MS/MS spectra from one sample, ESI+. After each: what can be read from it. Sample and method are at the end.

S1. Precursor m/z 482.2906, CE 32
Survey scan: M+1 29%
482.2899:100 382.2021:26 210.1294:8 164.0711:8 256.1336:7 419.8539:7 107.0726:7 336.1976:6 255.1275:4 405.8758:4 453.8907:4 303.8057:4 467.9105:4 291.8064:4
Ion formula C29H40NO5+; adduct and structure open. A better scan would help confirm this. RT = 12.0 min

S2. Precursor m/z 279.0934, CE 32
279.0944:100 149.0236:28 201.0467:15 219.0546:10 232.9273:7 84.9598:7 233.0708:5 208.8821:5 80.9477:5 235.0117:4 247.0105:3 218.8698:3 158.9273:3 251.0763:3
Ion formula C18H16OP+; adduct and structure open. The spectrum may be mixed. RT = 12.0 min

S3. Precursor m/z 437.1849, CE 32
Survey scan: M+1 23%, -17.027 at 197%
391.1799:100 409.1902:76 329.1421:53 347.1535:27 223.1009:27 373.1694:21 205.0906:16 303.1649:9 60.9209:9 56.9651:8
Neutral losses: CO to 409.1902, CH2O2 to 391.1799, CH2O2 + H2O to 373.1694. Ranked ion formulas (unconfirmed): C20H29N4O5S+ (82% of fragment height). RT = 12.0 min

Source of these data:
Instrument: Thermo Q Exactive HF-X Orbitrap
Sample: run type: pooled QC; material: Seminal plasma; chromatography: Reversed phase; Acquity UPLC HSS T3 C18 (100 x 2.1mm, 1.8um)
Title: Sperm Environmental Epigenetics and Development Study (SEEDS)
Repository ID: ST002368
